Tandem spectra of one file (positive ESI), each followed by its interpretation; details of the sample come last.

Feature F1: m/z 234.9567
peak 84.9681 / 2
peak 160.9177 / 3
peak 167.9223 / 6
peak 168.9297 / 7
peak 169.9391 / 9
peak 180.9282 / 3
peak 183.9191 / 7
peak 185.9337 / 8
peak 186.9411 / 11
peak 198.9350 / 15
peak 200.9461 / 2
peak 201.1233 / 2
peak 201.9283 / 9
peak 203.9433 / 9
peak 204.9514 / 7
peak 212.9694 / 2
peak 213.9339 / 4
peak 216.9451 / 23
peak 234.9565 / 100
Reads as inorganic or metal-containing ion. It comes off at 1 s.

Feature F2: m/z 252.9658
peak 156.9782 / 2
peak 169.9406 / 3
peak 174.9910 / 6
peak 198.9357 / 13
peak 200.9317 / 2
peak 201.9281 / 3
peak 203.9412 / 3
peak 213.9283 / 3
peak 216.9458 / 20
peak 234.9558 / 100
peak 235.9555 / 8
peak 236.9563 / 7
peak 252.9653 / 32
Reads as inorganic or metal-containing ion. It comes off at 3 s.

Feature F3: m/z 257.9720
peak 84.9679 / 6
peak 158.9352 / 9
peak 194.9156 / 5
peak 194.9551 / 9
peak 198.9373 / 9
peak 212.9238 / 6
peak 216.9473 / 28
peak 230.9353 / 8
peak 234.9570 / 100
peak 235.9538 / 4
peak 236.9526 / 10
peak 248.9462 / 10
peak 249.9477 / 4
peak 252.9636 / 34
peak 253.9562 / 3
Reads as inorganic or metal-containing ion. It comes off at 3 s.

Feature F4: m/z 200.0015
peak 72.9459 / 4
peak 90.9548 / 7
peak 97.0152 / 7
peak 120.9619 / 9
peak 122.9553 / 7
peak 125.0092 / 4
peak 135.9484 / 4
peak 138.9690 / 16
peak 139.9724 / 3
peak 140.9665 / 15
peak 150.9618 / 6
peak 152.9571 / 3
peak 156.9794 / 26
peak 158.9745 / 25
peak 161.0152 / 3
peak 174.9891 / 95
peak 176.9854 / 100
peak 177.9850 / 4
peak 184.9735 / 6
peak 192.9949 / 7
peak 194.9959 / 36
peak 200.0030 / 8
Reads as inorganic or metal-containing ion. It comes off at 4 s.

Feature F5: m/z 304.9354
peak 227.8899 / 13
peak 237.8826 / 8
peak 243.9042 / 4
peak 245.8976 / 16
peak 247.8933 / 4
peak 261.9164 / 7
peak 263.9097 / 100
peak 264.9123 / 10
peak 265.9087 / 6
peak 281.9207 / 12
Reads as inorganic or metal-containing ion. It comes off at 5 s.

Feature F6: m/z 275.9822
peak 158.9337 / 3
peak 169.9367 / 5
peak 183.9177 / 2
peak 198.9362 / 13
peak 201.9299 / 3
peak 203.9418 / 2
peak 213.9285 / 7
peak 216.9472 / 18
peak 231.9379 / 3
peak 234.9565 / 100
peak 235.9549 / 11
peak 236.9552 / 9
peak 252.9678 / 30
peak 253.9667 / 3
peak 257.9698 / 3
Reads as inorganic or metal-containing ion. It comes off at 8 s.

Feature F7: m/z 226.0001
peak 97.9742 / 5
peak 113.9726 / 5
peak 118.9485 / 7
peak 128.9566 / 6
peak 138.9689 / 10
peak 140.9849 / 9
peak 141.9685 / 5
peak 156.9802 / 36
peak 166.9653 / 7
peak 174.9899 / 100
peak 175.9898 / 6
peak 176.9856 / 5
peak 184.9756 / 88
Reads as inorganic or metal-containing ion. It comes off at 8 s.

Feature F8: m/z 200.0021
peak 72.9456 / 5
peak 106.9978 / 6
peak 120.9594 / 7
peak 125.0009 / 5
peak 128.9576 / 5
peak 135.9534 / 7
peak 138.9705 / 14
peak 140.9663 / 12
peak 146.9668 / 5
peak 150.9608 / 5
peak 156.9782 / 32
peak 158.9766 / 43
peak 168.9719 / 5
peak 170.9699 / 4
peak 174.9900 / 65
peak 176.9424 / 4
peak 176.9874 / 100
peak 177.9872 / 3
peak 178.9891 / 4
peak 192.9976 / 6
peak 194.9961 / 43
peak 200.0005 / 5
Reads as inorganic or metal-containing ion. It comes off at 9 s.

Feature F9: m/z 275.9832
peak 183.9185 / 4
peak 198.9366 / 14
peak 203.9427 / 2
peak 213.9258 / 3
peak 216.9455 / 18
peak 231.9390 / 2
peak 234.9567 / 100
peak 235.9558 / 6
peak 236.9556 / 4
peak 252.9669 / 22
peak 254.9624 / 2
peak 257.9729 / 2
Reads as inorganic or metal-containing ion. It comes off at 9 s.

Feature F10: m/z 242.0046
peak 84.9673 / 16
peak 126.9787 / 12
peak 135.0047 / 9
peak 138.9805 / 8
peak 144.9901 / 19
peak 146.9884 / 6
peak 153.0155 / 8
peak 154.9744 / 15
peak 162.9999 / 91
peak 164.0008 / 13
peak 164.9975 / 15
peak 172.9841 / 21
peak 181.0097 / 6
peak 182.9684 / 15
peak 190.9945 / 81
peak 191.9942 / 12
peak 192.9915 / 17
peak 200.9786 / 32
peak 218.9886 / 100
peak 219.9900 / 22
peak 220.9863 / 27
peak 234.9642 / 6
Reads as inorganic or metal-containing ion. It comes off at 18 s.

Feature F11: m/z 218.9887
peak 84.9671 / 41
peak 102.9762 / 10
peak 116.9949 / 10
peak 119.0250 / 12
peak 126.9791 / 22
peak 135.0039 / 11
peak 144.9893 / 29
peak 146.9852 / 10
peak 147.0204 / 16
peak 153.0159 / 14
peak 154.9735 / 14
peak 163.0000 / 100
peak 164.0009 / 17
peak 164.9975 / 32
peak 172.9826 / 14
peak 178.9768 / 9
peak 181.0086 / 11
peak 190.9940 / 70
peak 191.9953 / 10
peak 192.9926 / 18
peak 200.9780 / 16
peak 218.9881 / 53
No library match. Formula: undetermined. Precursor loses H2O to 200.9780, CO to 190.9940, CH2O2 to 172.9826, C2H2O3 to 144.9893. It comes off at 19 s.

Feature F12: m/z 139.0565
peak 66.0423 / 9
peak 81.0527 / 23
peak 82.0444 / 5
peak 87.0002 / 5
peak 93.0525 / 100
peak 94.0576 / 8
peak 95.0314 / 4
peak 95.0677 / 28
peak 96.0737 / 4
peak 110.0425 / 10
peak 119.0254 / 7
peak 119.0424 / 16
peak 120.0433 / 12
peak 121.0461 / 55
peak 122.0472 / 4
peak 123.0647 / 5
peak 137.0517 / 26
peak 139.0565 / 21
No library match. Formula: undetermined. Precursor loses H2O to 121.0461, CO2 to 95.0677. It comes off at 24 s.

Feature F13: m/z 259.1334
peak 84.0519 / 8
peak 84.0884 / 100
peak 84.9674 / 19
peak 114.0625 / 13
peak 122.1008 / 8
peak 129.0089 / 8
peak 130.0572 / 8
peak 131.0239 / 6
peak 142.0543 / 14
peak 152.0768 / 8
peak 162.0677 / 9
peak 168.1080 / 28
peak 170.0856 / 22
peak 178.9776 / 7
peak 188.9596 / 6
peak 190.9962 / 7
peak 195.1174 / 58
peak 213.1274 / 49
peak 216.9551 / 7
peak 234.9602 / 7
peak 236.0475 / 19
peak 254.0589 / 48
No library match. Formula: undetermined. Precursor loses CH2O2 to 213.1274, CH2O2 + H2O to 195.1174. It comes off at 27 s.

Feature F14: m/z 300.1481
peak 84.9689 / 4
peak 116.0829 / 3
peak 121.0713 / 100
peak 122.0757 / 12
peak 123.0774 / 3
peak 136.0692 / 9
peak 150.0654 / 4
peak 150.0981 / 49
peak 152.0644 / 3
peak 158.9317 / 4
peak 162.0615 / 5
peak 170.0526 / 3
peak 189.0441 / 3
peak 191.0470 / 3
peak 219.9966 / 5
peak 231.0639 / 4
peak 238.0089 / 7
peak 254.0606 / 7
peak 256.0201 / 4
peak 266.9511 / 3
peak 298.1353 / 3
Best ion formula, uncertain: C14H22NO6+. A better scan would help confirm this. It comes off at 37 s.

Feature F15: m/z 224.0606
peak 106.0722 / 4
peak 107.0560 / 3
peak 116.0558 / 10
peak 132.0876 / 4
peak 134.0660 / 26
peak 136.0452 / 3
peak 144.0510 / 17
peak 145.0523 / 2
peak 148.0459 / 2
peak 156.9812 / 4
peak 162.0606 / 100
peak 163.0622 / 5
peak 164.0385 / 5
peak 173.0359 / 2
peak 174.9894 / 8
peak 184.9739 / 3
Best ion formula, uncertain: C7H14NO5S+. This ion alone may not settle the call. It comes off at 43 s.
Fragment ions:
164.0385 = C5H10NO3S+ (loss of C2H4O2)
162.0606 = C6H12NO2S+ (loss of CH2O3)

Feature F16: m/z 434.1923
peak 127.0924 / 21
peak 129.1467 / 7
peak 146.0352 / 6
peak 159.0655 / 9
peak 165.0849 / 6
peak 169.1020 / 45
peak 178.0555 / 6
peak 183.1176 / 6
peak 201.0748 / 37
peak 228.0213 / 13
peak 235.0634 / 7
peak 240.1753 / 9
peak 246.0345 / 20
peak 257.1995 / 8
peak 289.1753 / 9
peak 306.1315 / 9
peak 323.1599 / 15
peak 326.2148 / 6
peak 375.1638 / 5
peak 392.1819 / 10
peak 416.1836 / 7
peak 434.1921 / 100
C17H32N5O4S2+; most likely C17H31N5O4S2 as [M+H]+. No structure assigned. A better scan would help confirm this. It comes off at 44 s.
Fragment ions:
434.1921 = C17H32N5O4S2+ precursor
416.1836 = C17H30N5O3S2+ (loss of H2O)
392.1819 = C15H30N5O3S2+ (loss of C2H2O)
323.1599 = C12H27N4O2S2+
257.1995 = C12H25N4O2+
201.0748 = C13H13S+
183.1176 = C14H15+
178.0555 = C6H12NO3S+
169.1020 = C13H13+
159.0655 = C7H11O4+
146.0352 = C7H4N3O+

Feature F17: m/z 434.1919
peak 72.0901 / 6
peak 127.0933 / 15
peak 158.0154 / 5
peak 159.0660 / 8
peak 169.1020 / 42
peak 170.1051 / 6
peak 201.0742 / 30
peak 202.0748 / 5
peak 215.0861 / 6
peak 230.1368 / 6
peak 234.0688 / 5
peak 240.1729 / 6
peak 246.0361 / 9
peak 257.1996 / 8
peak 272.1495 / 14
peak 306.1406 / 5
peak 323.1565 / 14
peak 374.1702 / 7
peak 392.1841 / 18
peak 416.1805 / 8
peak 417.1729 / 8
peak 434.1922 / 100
C17H32N5O4S2+; most likely C17H31N5O4S2 as [M+H]+. No structure assigned. A better scan would help confirm this. It comes off at 45 s.
Fragment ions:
434.1922 = C17H32N5O4S2+ precursor
416.1805 = C17H30N5O3S2+ (loss of H2O)
392.1841 = C15H30N5O3S2+ (loss of C2H2O)
374.1702 = C15H28N5O2S2+ (loss of C2H4O2)
306.1406 = C14H20N5OS+
257.1996 = C12H25N4O2+
240.1729 = C12H22N3O2+
201.0742 = C13H13S+
169.1020 = C13H13+

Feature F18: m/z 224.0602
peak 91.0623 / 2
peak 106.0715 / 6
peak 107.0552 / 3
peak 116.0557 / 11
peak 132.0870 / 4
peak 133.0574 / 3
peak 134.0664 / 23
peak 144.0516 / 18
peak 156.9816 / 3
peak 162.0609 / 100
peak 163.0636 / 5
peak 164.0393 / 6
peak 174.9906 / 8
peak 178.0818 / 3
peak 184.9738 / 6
Best ion formula, uncertain: C7H14NO5S+. This ion alone may not settle the call. Much of the strong signal is not assigned to this ion. It comes off at 46 s.

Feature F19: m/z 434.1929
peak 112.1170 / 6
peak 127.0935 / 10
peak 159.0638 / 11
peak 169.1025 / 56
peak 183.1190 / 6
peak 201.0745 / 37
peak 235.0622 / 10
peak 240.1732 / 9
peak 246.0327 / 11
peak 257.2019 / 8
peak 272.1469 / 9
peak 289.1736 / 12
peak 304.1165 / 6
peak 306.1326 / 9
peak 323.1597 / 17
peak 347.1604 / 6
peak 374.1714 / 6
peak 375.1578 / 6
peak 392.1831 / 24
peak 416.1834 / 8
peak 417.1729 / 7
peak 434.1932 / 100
C17H32N5O4S2+; most likely C17H31N5O4S2 as [M+H]+. No structure assigned. A better scan would help confirm this. It comes off at 53 s.
Fragment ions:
434.1932 = C17H32N5O4S2+ precursor
416.1834 = C17H30N5O3S2+ (loss of H2O)
392.1831 = C15H30N5O3S2+ (loss of C2H2O)
374.1714 = C15H28N5O2S2+ (loss of C2H4O2)
347.1604 = C14H27N4O2S2+ (loss of C3H5NO2)
323.1597 = C12H27N4O2S2+
306.1326 = C12H24N3O2S2+
304.1165 = C12H22N3O2S2+
289.1736 = C12H25N4O2S+
240.1732 = C12H22N3O2+
201.0745 = C13H13S+
183.1190 = C14H15+
169.1025 = C13H13+

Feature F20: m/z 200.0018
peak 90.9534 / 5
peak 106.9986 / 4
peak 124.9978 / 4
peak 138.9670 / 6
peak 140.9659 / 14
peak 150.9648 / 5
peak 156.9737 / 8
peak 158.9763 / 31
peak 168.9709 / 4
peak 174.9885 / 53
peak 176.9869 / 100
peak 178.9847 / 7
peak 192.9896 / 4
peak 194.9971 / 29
Reads as inorganic or metal-containing ion. It comes off at 57 s.

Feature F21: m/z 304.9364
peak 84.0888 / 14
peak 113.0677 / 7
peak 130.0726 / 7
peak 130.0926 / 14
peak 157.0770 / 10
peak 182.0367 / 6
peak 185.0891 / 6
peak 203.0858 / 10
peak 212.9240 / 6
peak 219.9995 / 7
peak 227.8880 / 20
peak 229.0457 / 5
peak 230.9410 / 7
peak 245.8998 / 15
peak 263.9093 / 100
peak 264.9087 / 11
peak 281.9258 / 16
Reads as inorganic or metal-containing ion. It comes off at 59 s.

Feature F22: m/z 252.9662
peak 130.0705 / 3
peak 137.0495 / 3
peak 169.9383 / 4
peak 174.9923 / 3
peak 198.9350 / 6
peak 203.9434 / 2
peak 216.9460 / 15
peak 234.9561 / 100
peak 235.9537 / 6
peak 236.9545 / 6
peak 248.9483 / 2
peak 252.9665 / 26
Reads as inorganic or metal-containing ion. It comes off at 71 s.

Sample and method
Species: Mus musculus
Acquired on: impact
Study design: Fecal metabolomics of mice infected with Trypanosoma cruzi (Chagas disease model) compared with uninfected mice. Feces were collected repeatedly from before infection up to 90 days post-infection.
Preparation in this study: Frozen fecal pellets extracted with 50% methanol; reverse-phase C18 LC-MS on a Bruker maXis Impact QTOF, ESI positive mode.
This injection: time: day 90 post-infection; extract: 50% methanol; latitude and longitude as deposited: 32.84 N, 117.26 W; health: Chagas disease (infected); material: feces; treatment: Trypanosoma cruzi infection (CL+Luc); method: LC-MS C18 positive ESI, maXis Impact; infection phase: post
